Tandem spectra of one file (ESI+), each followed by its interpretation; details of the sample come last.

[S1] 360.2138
strong (>30%): 86.097 [C5H12N+] 72.081 [C4H10N+] 118.086 [C5H12NO2+] 166.123 [C10H16NO+] 215.139 [C10H19N2O3+] 168.102 [C9H14NO2+] 197.129 [C10H17N2O2+] 167.082 [C8H11N2O2+] 344.170
medium (5-30%): 132.102 [C6H14NO2+]
Call: Likely formula C16H29N3O6 ([M+H]+, ion C16H30N3O6+). This scan alone may not settle the call. Confidence 0.77. Observed at 2.1 min.
Possible structures for C16H29N3O6 [M+H]+ (probability): Glu-Ile-Val, CCC(C)C(NC(=O)C(N)CCC(=O)O)C(=O)NC(C(=O)O)C(C)C 0.25; Glu-Leu-Val, CC(C)CC(NC(=O)C(N)CCC(=O)O)C(=O)NC(C(=O)O)C(C)C 0.06; not listed 0.69

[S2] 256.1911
strong (>30%): 256.191 [precursor]
medium (5-30%): 163.123 238.180 [C14H24NO2+] 98.097 [C6H12N+] 86.097 [C5H12N+]
weak (<5%): 220.170 [C14H22NO+] 84.081 [C5H10N+] 193.086 168.102 [C9H14NO2+] 81.034 [C5H5O+]
Call: Best ion formula, uncertain: C14H26NO3+. Confidence 0.80. Observed at 2.1 min.

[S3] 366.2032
strong (>30%): 86.097 [C5H12N+] 87.044 [C4H7O2+] 89.060 111.044 [C6H7O2+] 157.134 [C8H17N2O+] 69.034 [C4H5O+] 99.044 [C5H7O2+] 83.049 [C5H7O+] 120.081 [C8H10N+]
medium (5-30%): 131.071 [C6H11O3+]
Call: [M+H]+ of C18H27N3O5; a weak lead is Ala-Leu-Tyr, CC(C)CC(NC(=O)C(C)N)C(=O)NC(Cc1ccc(O)cc1)C(=O)O or something close to it. Confidence 0.50. Observed at 2.2 min.

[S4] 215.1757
strong (>30%): 159.149 [C8H19N2O+] 86.097 [C5H12N+] 142.123 [C8H16NO+] 215.176 [precursor]
medium (5-30%): 72.081 [C4H10N+] 116.071 [C5H10NO2+] 169.086 70.066 [C4H8N+] 81.034 [C5H5O+] 170.118 [C9H16NO2+]
Call: [M+H]+ of C11H22N2O2; best candidate, uncertain: N-[5-(propanoylamino)pentyl]propanamide, CCC(=O)NCCCCCNC(=O)CC. Likely class: Carboxylic acids and derivatives. Confidence 0.62. Observed at 2.2 min.
Possible structures for C11H22N2O2 [M+H]+ (probability): N-[5-(propanoylamino)pentyl]propanamide, CCC(=O)NCCCCCNC(=O)CC 0.62; not listed 0.38

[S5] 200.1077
strong (>30%): 105.070 [C8H9+] 200.108 [precursor]
medium (5-30%): 86.097 106.073 154.032 183.066 128.951 158.027 153.091
weak (<5%): 154.087
Call: Best ion formula, uncertain: C13H14NO+. This scan alone may not settle the call. Confidence 0.71. Observed at 2.2 min.

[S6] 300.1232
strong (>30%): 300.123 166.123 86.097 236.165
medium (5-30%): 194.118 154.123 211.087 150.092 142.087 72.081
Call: Best ion formula, uncertain: C17H18NO4+. This scan alone may not settle the call. Observed at 2.2 min.

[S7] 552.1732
strong (>30%): 283.060 [C16H11O5+] 325.071 [C18H13O6+] 70.065 163.039 [C9H7O3+] 137.024 [C7H5O3+] 343.082 [C18H15O7+]
medium (5-30%): 301.071 [C16H13O6+] 318.166 111.044 [C6H7O2+] 255.065 [C15H11O4+]
Call: Best ion formula, uncertain: C25H30NO13+. Confidence 0.56. Observed at 2.3 min.

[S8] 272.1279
strong (>30%): 254.094 [C16H14O3+•] 272.128 [precursor]
medium (5-30%): 256.091 200.048 [C12H8O3+•] 255.098 136.076 [C8H10NO+] 194.118 139.031 70.065 [C4H8N+] 154.123
Call: Best ion formula, uncertain: C16H18NO3+. Confidence 0.76. Observed at 2.3 min.

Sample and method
Organism: Homo sapiens
MS platform: Q Exactive
Preparation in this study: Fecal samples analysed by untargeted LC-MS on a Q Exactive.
Study design: Untargeted LC-MS metabolomics of stool samples from people with inflammatory bowel disease. The runs include solvent blanks and pooled QC mixes alongside the fecal samples. No intervention or comparison groups are defined.
Clinical group: inflammatory bowel disease
Material: feces
Title: IBD Stool Samples Metabolomics
